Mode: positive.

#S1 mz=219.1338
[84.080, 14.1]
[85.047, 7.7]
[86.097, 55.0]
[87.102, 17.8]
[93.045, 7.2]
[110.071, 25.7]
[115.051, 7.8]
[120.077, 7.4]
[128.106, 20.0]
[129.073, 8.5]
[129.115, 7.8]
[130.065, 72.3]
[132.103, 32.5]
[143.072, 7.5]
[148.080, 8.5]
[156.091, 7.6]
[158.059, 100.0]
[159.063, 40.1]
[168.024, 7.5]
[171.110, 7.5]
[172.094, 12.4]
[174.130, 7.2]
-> The ion is C9H19N2O4+. A better scan would help confirm this. Eluted at 34 s.

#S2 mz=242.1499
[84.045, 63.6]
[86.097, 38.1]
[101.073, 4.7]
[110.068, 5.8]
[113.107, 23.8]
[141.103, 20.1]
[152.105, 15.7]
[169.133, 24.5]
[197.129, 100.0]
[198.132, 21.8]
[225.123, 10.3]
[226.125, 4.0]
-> [M+H]+ of C11H19N3O3; a weak lead is CC(C)CC1NC(=O)C(CCC(N)=O)NC1=O or something close to it. Class: Carboxylic acids and derivatives. Estimated probability 0.50. Eluted at 75 s.
Fragment ions: m/z 225.123 C11H17N2O3+; m/z 197.129 C10H17N2O2+; m/z 169.133 C9H17N2O+; m/z 152.105 C9H14NO+; m/z 141.103 C7H13N2O+; m/z 113.107 C6H13N2+; m/z 86.097 C5H12N+; m/z 84.045 C4H6NO+
Ranked candidates for C11H19N3O3 [M+H]+: CC(C)CC1NC(=O)C(CCC(N)=O)NC1=O, p=0.50; 3-(5-butan-2-yl-3,6-dioxopiperazin-2-yl)propanamide, CCC(C)C1NC(=O)C(CCC(N)=O)NC1=O (in silico), p=0.04; not listed, p=0.46

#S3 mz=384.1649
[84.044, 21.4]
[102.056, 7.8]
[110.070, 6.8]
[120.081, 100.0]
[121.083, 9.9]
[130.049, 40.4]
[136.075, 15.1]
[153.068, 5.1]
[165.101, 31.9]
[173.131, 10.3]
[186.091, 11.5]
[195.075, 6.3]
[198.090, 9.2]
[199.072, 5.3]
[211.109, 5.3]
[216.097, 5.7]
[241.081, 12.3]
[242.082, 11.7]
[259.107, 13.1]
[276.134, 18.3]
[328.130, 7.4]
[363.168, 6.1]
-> By mass alone: 120.081 C8H10N+, 102.056 C4H8NO2+, 84.044 C4H6NO+. Commonly read as 120.081 (phenylalanine immonium), 84.044 (glutamate or glutamine fragment), though other structures fit. Formula: undetermined. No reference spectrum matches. Eluted at 49 s.

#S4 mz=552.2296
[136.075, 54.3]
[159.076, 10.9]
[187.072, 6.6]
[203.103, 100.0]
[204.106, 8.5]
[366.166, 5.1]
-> [M+H]+ of C24H33N5O10; a weak lead is CC(NC(=O)C(N)CC(=O)O)C(=O)NC(Cc1ccc(O)cc1)C(=O)N1CCCC1C(=O)NC(CO)C(=O)O or something close to it. Class: Polypeptides. Estimated probability 0.55. Eluted at 64 s.
Fragment ions: m/z 203.103 C8H15N2O4+; m/z 187.072 C7H11N2O4+; m/z 159.076 C6H11N2O3+; m/z 136.075 C8H10NO+
Ranked candidates for C24H33N5O10 [M+H]+: CC(NC(=O)C(N)CC(=O)O)C(=O)NC(Cc1ccc(O)cc1)C(=O)N1CCCC1C(=O)NC(CO)C(=O)O, p=0.55; not listed, p=0.45

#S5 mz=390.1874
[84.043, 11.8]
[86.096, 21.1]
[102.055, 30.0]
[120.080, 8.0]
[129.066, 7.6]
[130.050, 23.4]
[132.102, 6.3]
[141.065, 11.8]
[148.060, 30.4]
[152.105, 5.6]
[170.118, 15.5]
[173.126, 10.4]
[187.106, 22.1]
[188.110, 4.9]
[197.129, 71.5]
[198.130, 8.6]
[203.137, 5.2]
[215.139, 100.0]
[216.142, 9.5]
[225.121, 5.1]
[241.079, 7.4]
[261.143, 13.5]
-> [M+H]+ of C16H27N3O8; a weak lead is Glu-Leu-Glu, CC(C)CC(NC(=O)C(N)CCC(=O)O)C(=O)NC(CCC(=O)O)C(=O)O or something close to it. Estimated probability 0.51. Eluted at 35 s.
Fragment ions: m/z 261.143 C11H21N2O5+; m/z 225.121 C11H17N2O3+; m/z 215.139 C10H19N2O3+; m/z 203.137 C9H19N2O3+; m/z 197.129 C10H17N2O2+; m/z 187.106 C8H15N2O3+; m/z 170.118 C9H16NO2+; m/z 148.060 C5H10NO4+; m/z 141.065 C6H9N2O2+; m/z 132.102 C6H14NO2+; m/z 130.050 C5H8NO3+; m/z 129.066 C5H9N2O2+; m/z 120.080 C8H10N+; m/z 102.055 C4H8NO2+; m/z 86.096 C5H12N+; m/z 84.043 C4H6NO+
Ranked candidates for C16H27N3O8 [M+H]+: Glu-Leu-Glu, CC(C)CC(NC(=O)C(N)CCC(=O)O)C(=O)NC(CCC(=O)O)C(=O)O, p=0.21; not listed, p=0.79

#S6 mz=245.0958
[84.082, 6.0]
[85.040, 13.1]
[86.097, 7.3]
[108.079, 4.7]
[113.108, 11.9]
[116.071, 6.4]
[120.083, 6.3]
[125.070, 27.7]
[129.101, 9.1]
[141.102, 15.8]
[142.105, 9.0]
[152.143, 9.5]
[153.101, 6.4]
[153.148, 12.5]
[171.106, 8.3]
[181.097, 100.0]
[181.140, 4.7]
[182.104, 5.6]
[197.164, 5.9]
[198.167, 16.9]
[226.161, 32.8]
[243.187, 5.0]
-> C10H17N2O3S+; most likely C10H16N2O3S as [M+H]+. No structure assigned. Class: Carboxylic acids and derivatives. A better scan would help confirm this. Estimated probability 0.84. Eluted at 37 s.
Fragment ions: m/z 181.097 C9H13N2O2+; m/z 153.101 C8H13N2O+; m/z 141.102 C7H13N2O+; m/z 129.101 C6H13N2O+; m/z 125.070 C6H9N2O+; m/z 120.083 C5H14NS+; m/z 116.071 C5H10NO2+; m/z 113.108 C6H13N2+; m/z 86.097 C5H12N+; m/z 85.040 C3H5N2O+
Ranked candidates for C10H16N2O3S [M+H]+: Cyclo(L-Pro-OMet), C[S+]([O-])CCC1NC(=O)C2CCCN2C1=O, p=0.33; not listed, p=0.67

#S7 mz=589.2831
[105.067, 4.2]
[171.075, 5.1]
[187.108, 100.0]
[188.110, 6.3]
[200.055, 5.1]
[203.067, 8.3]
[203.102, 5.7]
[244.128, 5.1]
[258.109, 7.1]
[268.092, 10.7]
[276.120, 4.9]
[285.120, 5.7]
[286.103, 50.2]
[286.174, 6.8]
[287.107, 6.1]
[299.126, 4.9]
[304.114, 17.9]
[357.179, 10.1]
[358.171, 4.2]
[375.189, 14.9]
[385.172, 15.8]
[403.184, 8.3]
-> Best ion formula, uncertain: C24H41N6O11+. Estimated probability 0.55. Eluted at 55 s.
Fragment ions: m/z 357.179 C15H25N4O6+; m/z 304.114 C11H18N3O7+; m/z 286.103 C11H16N3O6+; m/z 268.092 C11H14N3O5+; m/z 244.128 C10H18N3O4+; m/z 203.102 C8H15N2O4+; m/z 187.108 C8H15N2O3+; m/z 105.067 C3H9N2O2+

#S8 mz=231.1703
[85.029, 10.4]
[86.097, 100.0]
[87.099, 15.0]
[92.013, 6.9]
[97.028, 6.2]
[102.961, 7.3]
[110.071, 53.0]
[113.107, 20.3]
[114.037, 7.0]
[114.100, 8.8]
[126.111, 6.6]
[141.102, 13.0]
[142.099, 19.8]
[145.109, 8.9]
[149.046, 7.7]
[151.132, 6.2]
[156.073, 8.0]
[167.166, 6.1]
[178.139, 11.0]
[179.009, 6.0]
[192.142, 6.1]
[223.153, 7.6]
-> C11H23N2O3+; most likely C11H22N2O3 as [M+H]+. No structure assigned. Class: Carboxylic acids and derivatives. A better scan would help confirm this. Estimated probability 0.79. Eluted at 44 s.
Fragment ions: m/z 141.102 C7H13N2O+; m/z 113.107 C6H13N2+; m/z 97.028 C5H5O2+; m/z 86.097 C5H12N+; m/z 85.029 C4H5O2+

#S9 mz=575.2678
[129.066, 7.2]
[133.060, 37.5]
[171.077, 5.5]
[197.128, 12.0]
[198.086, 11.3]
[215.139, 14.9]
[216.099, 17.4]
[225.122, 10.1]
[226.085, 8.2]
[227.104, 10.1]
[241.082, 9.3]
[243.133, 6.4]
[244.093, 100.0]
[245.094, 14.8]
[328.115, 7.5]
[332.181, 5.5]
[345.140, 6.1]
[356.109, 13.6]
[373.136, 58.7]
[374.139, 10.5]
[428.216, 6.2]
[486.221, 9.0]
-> Best ion formula, uncertain: C23H39N6O11+. Estimated probability 0.67. Eluted at 74 s.
Fragment ions: m/z 373.136 C14H21N4O8+; m/z 356.109 C14H18N3O8+; m/z 332.181 C14H26N3O6+; m/z 328.115 C13H18N3O7+; m/z 244.093 C9H14N3O5+; m/z 226.085 C14H12NO2+; m/z 225.122 C11H17N2O3+; m/z 215.139 C10H19N2O3+; m/z 198.086 C8H12N3O3+; m/z 197.128 C10H17N2O2+; m/z 171.077 C7H11N2O3+; m/z 133.060 C4H9N2O3+; m/z 129.066 C5H9N2O2+

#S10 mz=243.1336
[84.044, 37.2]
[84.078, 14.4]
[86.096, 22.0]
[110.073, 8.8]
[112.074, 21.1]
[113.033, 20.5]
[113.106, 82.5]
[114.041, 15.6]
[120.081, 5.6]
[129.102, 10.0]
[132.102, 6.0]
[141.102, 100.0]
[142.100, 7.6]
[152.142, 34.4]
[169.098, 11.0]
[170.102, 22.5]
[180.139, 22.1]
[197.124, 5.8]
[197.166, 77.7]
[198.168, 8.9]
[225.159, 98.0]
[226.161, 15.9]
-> C11H19N2O4+; most likely C11H18N2O4 as [M+H]+. No structure assigned. Estimated probability 0.87. Eluted at 40 s.
Fragment ions: m/z 169.098 C8H13N2O2+; m/z 152.142 C10H18N+; m/z 141.102 C7H13N2O+; m/z 132.102 C6H14NO2+; m/z 129.102 C6H13N2O+; m/z 120.081 C8H10N+; m/z 113.106 C6H13N2+; m/z 113.033 C4H5N2O2+; m/z 112.074 C6H10NO+; m/z 86.096 C5H12N+; m/z 84.044 C4H6NO+

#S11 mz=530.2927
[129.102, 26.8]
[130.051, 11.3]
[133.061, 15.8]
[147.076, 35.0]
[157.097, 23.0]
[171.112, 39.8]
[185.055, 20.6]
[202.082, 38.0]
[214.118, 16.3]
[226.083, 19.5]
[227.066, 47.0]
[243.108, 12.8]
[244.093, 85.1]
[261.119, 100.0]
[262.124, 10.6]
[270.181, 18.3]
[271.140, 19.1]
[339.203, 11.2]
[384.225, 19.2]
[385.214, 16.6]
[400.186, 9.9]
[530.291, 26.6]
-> [M+H]+ of C22H39N7O8; a weak lead is CCC(C)C(N)C(=O)NCC(=O)NC(C(=O)NC(CC(N)=O)C(=O)NC(CCC(N)=O)C(=O)O)C(C)C or something close to it. Class: Polypeptides. Estimated probability 0.51. Eluted at 70 s.
Fragment ions: m/z 530.291 precursor; m/z 384.225 C17H30N5O5+; m/z 270.181 C13H24N3O3+; m/z 261.119 C9H17N4O5+; m/z 214.118 C9H16N3O3+; m/z 171.112 C8H15N2O2+; m/z 157.097 C7H13N2O2+; m/z 147.076 C5H11N2O3+; m/z 133.061 C4H9N2O3+; m/z 130.051 C5H8NO3+; m/z 129.102 C6H13N2O+
Ranked candidates for C22H39N7O8 [M+H]+: CCC(C)C(N)C(=O)NCC(=O)NC(C(=O)NC(CC(N)=O)C(=O)NC(CCC(N)=O)C(=O)O)C(C)C, p=0.14; CC(C)CC(N)C(=O)NCC(=O)NC(C(=O)NC(CC(N)=O)C(=O)NC(CCC(N)=O)C(=O)O)C(C)C (in silico), p=0.03; not listed, p=0.83

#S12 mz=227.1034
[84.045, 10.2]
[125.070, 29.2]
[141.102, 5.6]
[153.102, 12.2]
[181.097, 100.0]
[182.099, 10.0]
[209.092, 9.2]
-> [M+H]+ of C10H14N2O4; a weak lead is Cyclo(Pro-Glu), O=C(O)CCC1NC(=O)C2CCCN2C1=O or something close to it. Class: Carboxylic acids and derivatives. Estimated probability 0.53. Eluted at 43 s.
Fragment ions: m/z 209.092 C10H13N2O3+; m/z 181.097 C9H13N2O2+; m/z 153.102 C8H13N2O+; m/z 141.102 C7H13N2O+; m/z 125.070 C6H9N2O+; m/z 84.045 C4H6NO+
Ranked candidates for C10H14N2O4 [M+H]+: Cyclo(Pro-Glu), O=C(O)CCC1NC(=O)C2CCCN2C1=O, p=0.53; CC(C(=O)O)N1CC(=O)N2CCCC2C1=O, p=0.04; not listed, p=0.43

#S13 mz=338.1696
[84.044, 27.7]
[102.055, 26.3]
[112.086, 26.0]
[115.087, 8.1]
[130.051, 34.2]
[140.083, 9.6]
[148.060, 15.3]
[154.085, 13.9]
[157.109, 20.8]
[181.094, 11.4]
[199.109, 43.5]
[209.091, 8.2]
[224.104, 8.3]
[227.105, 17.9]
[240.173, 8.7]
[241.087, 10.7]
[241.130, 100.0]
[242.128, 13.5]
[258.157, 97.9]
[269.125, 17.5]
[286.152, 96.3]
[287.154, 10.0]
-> By mass alone: 115.087 C5H11N2O+, 102.055 C4H8NO2+, 84.044 C4H6NO+. Commonly read as 84.044 (glutamate or glutamine fragment), though other structures fit. Ranked ion formulas (unconfirmed): C16H24N3O5+ 0.13. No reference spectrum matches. Eluted at 40 s.

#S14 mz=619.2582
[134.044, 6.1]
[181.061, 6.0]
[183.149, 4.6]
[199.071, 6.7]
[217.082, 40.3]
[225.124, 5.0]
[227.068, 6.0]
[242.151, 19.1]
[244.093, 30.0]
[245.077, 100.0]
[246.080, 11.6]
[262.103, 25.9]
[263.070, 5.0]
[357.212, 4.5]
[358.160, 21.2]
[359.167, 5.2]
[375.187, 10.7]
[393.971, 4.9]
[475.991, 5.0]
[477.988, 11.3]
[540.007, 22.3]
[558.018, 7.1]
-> C24H39N6O13+; most likely C24H38N6O13 as [M+H]+. No structure assigned. Estimated probability 0.81. Eluted at 55 s.
Fragment ions: m/z 358.160 C15H24N3O7+; m/z 262.103 C9H16N3O6+; m/z 244.093 C9H14N3O5+; m/z 225.124 C11H17N2O3+; m/z 183.149 C10H19N2O+; m/z 181.061 C8H9N2O3+; m/z 134.044 C4H8NO4+

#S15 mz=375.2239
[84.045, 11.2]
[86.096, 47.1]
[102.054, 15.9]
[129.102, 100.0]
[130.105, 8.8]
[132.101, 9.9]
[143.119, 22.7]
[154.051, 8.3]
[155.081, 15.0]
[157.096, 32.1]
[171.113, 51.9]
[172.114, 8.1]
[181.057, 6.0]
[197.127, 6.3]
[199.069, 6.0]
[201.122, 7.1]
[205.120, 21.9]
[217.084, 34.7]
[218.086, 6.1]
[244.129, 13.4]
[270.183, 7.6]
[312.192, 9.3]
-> C16H31N4O6+; most likely C16H30N4O6 as [M+H]+. No structure assigned. Estimated probability 0.79. Eluted at 67 s.
Fragment ions: m/z 312.192 C15H26N3O4+; m/z 244.129 C10H18N3O4+; m/z 217.084 C13H13O3+; m/z 205.120 C8H17N2O4+; m/z 201.122 C9H17N2O3+; m/z 197.127 C10H17N2O2+; m/z 171.113 C8H15N2O2+; m/z 157.096 C7H13N2O2+; m/z 155.081 C7H11N2O2+; m/z 154.051 C7H8NO3+; m/z 132.101 C6H14NO2+; m/z 129.102 C6H13N2O+; m/z 86.096 C5H12N+; m/z 84.045 C4H6NO+

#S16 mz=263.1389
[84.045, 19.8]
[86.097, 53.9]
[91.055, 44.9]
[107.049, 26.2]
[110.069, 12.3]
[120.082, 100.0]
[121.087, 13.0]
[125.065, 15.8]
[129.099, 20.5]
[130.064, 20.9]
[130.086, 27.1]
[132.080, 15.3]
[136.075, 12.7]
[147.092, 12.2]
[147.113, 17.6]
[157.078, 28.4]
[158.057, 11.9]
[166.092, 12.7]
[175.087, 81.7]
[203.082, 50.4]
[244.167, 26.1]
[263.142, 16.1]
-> Best ion formula, uncertain: C14H19N2O3+. Estimated probability 0.59. Eluted at 79 s.
Fragment ions: m/z 203.082 C11H11N2O2+; m/z 175.087 C10H11N2O+; m/z 147.113 C6H15N2O2+; m/z 147.092 C9H11N2+; m/z 136.075 C8H10NO+; m/z 132.080 C9H10N+; m/z 130.086 C6H12NO2+; m/z 130.064 C9H8N+; m/z 120.082 C8H10N+; m/z 107.049 C7H7O+; m/z 91.055 C7H7+; m/z 86.097 C5H12N+; m/z 84.045 C4H6NO+

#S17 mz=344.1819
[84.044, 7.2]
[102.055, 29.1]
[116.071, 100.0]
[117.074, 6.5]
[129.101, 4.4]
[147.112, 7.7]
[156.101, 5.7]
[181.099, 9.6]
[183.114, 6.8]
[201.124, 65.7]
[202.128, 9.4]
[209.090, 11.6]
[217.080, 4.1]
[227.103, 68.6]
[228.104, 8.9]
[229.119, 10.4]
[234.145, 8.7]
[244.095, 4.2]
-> [M+H]+ of C15H25N3O6; a weak lead is Glu-Val-Pro, CC(C)C(NC(=O)C(N)CCC(=O)O)C(=O)N1CCCC1C(=O)O or something close to it. Class: Carboxylic acids and derivatives. Estimated probability 0.54. Eluted at 36 s.
Fragment ions: m/z 244.095 C14H14NO3+; m/z 234.145 C9H20N3O4+; m/z 229.119 C10H17N2O4+; m/z 227.103 C10H15N2O4+; m/z 217.080 C8H13N2O5+; m/z 209.090 C10H13N2O3+; m/z 201.124 C9H17N2O3+; m/z 181.099 C14H13+; m/z 156.101 C8H14NO2+; m/z 147.112 C6H15N2O2+; m/z 129.101 C6H13N2O+; m/z 116.071 C5H10NO2+; m/z 102.055 C4H8NO2+; m/z 84.044 C4H6NO+
Ranked candidates for C15H25N3O6 [M+H]+: Glu-Val-Pro, CC(C)C(NC(=O)C(N)CCC(=O)O)C(=O)N1CCCC1C(=O)O, p=0.54; not listed, p=0.46

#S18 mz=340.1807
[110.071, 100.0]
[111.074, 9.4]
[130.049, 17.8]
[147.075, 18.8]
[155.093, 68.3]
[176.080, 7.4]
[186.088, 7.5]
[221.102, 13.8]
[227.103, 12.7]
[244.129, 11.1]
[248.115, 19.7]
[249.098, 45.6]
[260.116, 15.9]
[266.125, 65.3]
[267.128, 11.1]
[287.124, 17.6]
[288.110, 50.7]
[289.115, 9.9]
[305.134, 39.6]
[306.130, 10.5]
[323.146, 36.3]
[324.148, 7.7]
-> By mass alone: 147.075 C5H11N2O3+, 130.049 C5H8NO3+. Formula: undetermined. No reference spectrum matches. Eluted at 56 s.

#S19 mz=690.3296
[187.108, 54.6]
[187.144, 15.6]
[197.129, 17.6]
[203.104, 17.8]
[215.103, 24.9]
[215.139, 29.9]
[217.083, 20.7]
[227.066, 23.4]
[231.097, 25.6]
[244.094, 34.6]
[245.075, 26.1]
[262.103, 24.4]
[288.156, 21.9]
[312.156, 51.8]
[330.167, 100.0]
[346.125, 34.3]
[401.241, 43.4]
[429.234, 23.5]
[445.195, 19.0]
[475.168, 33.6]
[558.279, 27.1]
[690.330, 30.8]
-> C28H48N7O13+; most likely C28H47N7O13 as [M+H]+. No structure assigned. Estimated probability 0.81. Eluted at 70 s.
Fragment ions: m/z 690.330 precursor; m/z 475.168 C18H27N4O11+; m/z 445.195 C18H29N4O9+; m/z 215.139 C10H19N2O3+; m/z 197.129 C10H17N2O2+; m/z 187.144 C9H19N2O2+; m/z 187.108 C8H15N2O3+

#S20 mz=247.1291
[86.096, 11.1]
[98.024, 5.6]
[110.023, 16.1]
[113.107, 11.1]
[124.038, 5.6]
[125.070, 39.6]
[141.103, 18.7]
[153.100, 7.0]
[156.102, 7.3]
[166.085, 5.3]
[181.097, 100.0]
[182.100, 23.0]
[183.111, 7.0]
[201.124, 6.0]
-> [M+H]+ of C10H18N2O5; a weak lead is aspartylleucine, CC(C)CC(NC(=O)C(N)CC(=O)O)C(=O)O or something close to it. Class: Carboxylic acids and derivatives. Estimated probability 0.56. Eluted at 35 s.
Fragment ions: m/z 201.124 C9H17N2O3+; m/z 181.097 C9H13N2O2+; m/z 166.085 C9H12NO2+; m/z 156.102 C8H14NO2+; m/z 141.103 C7H13N2O+; m/z 125.070 C6H9N2O+; m/z 124.038 C6H6NO2+; m/z 113.107 C6H13N2+; m/z 110.023 C5H4NO2+; m/z 98.024 C4H4NO2+; m/z 86.096 C5H12N+

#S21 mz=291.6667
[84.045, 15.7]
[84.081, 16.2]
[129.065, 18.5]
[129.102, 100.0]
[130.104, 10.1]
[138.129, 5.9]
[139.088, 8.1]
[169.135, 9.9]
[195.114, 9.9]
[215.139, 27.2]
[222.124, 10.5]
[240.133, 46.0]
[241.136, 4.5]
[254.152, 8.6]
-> By mass alone: 84.081 C5H10N+, 84.045 C4H6NO+. Commonly read as 84.081 (lysine or pipecolate immonium), 84.045 (glutamate or glutamine fragment), though other structures fit. Formula: undetermined. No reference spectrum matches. Eluted at 50 s.

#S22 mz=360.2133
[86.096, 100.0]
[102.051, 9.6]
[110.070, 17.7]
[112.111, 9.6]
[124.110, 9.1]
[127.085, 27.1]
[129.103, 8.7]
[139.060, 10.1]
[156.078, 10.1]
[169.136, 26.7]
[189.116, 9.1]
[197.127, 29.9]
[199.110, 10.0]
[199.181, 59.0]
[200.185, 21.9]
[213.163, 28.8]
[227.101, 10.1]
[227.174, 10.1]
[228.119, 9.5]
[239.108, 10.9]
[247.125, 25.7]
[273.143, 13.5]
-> C16H30N3O6+; most likely C16H29N3O6 as [M+H]+. No structure assigned. A better scan would help confirm this. Estimated probability 0.92. Eluted at 78 s.
Fragment ions: m/z 273.143 C12H21N2O5+; m/z 228.119 C6H18N3O6+; m/z 227.174 C12H23N2O2+; m/z 227.101 C10H15N2O4+; m/z 199.181 C11H23N2O+; m/z 199.110 C14H15O+; m/z 197.127 C10H17N2O2+; m/z 139.060 C4H11O5+; m/z 129.103 C6H13N2O+; m/z 127.085 C6H11N2O+; m/z 124.110 C8H14N+; m/z 112.111 C7H14N+; m/z 110.070 C5H8N3+; m/z 86.096 C5H12N+
Ranked candidates for C16H29N3O6 [M+H]+: Ile-Ile-Asp, CCC(C)C(N)C(=O)NC(C(=O)NC(CC(=O)O)C(=O)O)C(C)CC, p=0.04; Ile-Leu-Asp, CCC(C)C(N)C(=O)NC(CC(C)C)C(=O)NC(CC(=O)O)C(=O)O, p=0.04; Leu-Ile-Asp, CCC(C)C(NC(=O)C(N)CC(C)C)C(=O)NC(CC(=O)O)C(=O)O, p=0.04; Leu-Leu-Asp, CC(C)CC(N)C(=O)NC(CC(C)C)C(=O)NC(CC(=O)O)C(=O)O, p=0.03; not listed, p=0.85

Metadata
Sample origin: Staphylococcus aureus
MS platform: impact
Medium: CA-MHB
Strain: TCH1516
Time: 1.0 h
Method: positive polarity, MS2
Title: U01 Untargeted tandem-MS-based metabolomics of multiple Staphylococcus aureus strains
